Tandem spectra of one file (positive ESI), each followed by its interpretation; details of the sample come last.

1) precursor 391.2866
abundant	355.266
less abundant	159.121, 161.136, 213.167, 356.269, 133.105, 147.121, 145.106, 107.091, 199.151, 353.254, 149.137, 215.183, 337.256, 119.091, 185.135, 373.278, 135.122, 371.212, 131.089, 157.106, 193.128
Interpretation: Composition C24H39O4+; not identified further. A better scan would help confirm this. Retention time: 5.7 min.

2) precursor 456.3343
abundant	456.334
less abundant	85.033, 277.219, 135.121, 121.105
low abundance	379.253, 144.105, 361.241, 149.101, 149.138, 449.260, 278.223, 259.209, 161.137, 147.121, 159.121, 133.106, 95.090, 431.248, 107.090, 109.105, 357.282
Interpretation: Best ion formula, uncertain: C25H46NO6+. Retention time: 5.6 min.

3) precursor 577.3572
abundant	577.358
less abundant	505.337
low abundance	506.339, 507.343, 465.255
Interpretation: C27H54NaO11+; most likely C27H54O11 as [M+Na]+. No structure assigned. Class: Organooxygen compounds. This ion alone may not settle the call. Estimated probability 0.89. Retention time: 5.5 min.

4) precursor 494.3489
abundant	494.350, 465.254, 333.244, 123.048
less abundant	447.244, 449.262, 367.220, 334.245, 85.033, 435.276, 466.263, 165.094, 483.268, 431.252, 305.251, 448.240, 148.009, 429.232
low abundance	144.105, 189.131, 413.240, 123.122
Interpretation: Best ion formula, uncertain: C28H48NO6+. Some main peaks are unassigned, so the spectrum may be mixed. Retention time: 5.9 min.

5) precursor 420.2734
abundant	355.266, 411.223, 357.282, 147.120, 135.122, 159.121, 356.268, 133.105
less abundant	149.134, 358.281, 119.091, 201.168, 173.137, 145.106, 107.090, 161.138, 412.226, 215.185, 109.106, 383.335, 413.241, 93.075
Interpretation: Not annotated. Retention time: 5.8 min.

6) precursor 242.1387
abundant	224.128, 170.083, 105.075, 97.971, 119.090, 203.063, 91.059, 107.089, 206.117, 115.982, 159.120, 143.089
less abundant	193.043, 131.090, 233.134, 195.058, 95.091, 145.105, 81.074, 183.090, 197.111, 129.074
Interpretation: Best ion formula, uncertain: C12H20NO4+. A better scan would help confirm this. Some main peaks are unassigned, so the spectrum may be mixed. Retention time: 5.4 min.

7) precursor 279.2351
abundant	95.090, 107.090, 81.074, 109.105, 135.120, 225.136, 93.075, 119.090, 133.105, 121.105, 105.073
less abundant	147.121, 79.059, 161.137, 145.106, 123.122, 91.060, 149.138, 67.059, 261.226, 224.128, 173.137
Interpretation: Composition C18H31O2+; not identified further. Some main peaks are unassigned, so the spectrum may be mixed. Retention time: 5.8 min.

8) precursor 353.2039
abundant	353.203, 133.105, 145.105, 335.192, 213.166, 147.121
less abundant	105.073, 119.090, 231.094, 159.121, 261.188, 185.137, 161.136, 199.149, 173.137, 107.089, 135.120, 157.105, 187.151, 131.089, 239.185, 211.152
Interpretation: Neutral losses: H2O to 335.192, C6H12O6 to 173.137. Retention time: 5.8 min.

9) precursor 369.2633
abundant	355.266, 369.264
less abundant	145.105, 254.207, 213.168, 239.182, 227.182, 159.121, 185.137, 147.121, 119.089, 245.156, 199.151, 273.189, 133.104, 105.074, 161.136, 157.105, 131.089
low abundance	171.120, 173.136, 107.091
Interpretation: Best ion formula, uncertain: C21H37O5+. This ion alone may not settle the call. Some main peaks are unassigned, so the spectrum may be mixed. Retention time: 5.5 min.

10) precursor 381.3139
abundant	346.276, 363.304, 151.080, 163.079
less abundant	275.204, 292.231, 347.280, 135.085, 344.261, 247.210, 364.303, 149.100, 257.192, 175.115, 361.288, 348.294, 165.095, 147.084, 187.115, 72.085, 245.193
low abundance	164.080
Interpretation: Best ion formula, uncertain: C22H41N2O3+. A better scan would help confirm this. Some main peaks are unassigned, so the spectrum may be mixed. Retention time: 5.3 min.

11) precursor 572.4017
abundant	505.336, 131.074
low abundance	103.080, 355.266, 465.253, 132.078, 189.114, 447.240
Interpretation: Composition C27H58NO11+; not identified further. Class: Organooxygen compounds. A better scan would help confirm this. Estimated probability 0.94. Retention time: 5.5 min.
Fragment ions: 189.114 C9H17O4+; 505.336 C26H49O9+ (loss of CH9NO2)

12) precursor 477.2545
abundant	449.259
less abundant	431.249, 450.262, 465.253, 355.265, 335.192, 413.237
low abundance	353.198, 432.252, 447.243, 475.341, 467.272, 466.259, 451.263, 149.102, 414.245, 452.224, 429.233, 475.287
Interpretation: Neutral losses: CO to 449.259, CH2O2 to 431.249, CH2O2 + H2O to 413.237. Retention time: 5.6 min.

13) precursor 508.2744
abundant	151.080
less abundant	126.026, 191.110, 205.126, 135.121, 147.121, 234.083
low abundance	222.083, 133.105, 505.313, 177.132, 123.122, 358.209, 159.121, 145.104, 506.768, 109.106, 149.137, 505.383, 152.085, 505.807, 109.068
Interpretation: C27H42NO6S+; most likely C27H41NO6S as [M+H]+. No structure assigned. Class: Prenol lipids. Estimated probability 0.86. Retention time: 6.0 min.
Fragment ions: 133.105 C7H17S+; 147.121 C8H19S+; 151.080 C6H15O2S+; 159.121 C9H19S+; 177.132 C9H21OS+; 191.110 C9H19O2S+; 222.083 C8H16NO4S+; 234.083 C9H16NO4S+; 358.209 C18H32NO4S+ (loss of C9H10O2)
Chance of each structure for C27H41NO6S [M+H]+: CC(=CCCC1(C)CCc2cc(O)c(C)c(C)c2O1)CCC=C(C)CCC(=O)NCCS(=O)(=O)O (in silico), p=0.21; not listed, p=0.79

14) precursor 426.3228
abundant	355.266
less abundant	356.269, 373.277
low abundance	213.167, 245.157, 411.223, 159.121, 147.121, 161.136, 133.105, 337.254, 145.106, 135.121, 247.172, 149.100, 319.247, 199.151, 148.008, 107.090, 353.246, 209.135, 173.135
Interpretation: [M+NH4]+ of C24H40O5; probably cholic acid, CC(CCC(=O)O)C1CCC2C3C(O)CC4CC(O)CCC4(C)C3CC(O)C12C or a near isomer. Class: Steroids and steroid derivatives. A better scan would help confirm this. Estimated probability 0.72. Retention time: 5.5 min.
Fragment ions: 199.151 C15H19+; 213.167 C16H21+; 319.247 C17H35O5+ (loss of C7H9N); 337.254 C24H33O+ (loss of H11NO4); 355.266 C24H35O2+ (loss of H9NO3); 373.277 C24H37O3+ (loss of 2 H2O + NH3)
Chance of each structure for C24H40O5 [M+NH4]+: cholic acid, CC(CCC(=O)O)C1CCC2C3C(O)CC4CC(O)CCC4(C)C3CC(O)C12C, p=0.10; 1,3,12-Trihydroxycholan-24-oic acid, CC(CCC(=O)O)C1CCC2C3CCC4CC(O)CC(O)C4(C)C3CC(O)C12C, p=0.05; CC(CCC(=O)O)C1CC(O)C2C3CCC4CC(O)CCC4(C)C3C(O)CC12C, p=0.03; not listed, p=0.82

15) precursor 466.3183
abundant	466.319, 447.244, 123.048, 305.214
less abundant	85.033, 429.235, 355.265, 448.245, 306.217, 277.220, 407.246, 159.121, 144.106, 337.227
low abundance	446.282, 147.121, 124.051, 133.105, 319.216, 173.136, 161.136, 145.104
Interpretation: C26H44NO6+; most likely C26H43NO6 as [M+H]+. No structure assigned. Retention time: 5.3 min.

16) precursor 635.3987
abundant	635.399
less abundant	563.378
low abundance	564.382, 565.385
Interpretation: C30H60NaO12+; most likely C30H60O12 as [M+Na]+. No structure assigned. This ion alone may not settle the call. Estimated probability 0.77. Retention time: 5.8 min.

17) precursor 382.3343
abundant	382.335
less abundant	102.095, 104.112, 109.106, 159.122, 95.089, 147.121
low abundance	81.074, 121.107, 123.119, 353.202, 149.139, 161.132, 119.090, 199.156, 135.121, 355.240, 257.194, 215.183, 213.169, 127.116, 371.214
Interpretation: Best ion formula, uncertain: C23H44NO3+. Some main peaks are unassigned, so the spectrum may be mixed. Retention time: 5.9 min.

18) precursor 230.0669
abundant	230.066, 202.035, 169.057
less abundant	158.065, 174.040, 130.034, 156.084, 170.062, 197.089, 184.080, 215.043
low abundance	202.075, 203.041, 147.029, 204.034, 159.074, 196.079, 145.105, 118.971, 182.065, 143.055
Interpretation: Best ion formula, uncertain: C13H12NOS+. A better scan would help confirm this. Estimated probability 0.86. Retention time: 5.7 min.
Fragment ions: 130.034 C5H8NOS+ (loss of C8H4); 174.040 C10H8NS+ (loss of C3H4O); 196.079 C13H10NO+ (loss of H2S); 202.035 C11H8NOS+ (loss of C2H4); 230.066 C13H12NOS+ precursor

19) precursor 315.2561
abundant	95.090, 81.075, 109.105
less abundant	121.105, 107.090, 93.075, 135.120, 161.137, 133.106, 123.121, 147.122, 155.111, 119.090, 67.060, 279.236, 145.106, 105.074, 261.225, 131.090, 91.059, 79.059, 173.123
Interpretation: C18H35O4+; most likely C18H34O4 as [M+H]+. No structure assigned. Some main peaks are unassigned, so the spectrum may be mixed. Retention time: 5.7 min.

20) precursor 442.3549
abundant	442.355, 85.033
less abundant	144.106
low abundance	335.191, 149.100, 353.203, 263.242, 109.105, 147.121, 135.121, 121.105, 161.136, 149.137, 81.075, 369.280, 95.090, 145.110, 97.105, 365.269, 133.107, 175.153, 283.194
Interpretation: Best ion formula, uncertain: C25H48NO5+. Retention time: 5.7 min.

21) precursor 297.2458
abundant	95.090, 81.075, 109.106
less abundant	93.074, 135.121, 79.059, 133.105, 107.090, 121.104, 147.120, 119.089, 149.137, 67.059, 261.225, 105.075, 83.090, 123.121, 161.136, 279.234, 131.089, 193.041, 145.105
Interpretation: Best ion formula, uncertain: C18H33O3+. Some main peaks are unassigned, so the spectrum may be mixed. Retention time: 5.7 min.

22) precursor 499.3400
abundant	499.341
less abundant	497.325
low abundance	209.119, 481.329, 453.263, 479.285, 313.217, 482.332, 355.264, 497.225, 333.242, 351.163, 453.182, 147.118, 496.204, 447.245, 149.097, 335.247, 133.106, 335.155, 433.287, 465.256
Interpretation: Best ion formula, uncertain: C29H48NaO5+. A better scan would help confirm this. Retention time: 5.6 min.

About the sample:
Source: Mus musculus
Mass spectrometer: impact
Latitude and longitude as deposited: 32.84 N, 117.26 W
Time: day 28 post-infection
Extract: 50% methanol
Health: Chagas disease (infected)
Method: LC-MS C18 positive ESI, maXis Impact
Material: feces
Treatment: Trypanosoma cruzi infection (CL+Luc)
Infection phase: post
Keywords: Chagas, fecal, Trypanosoma cruzi
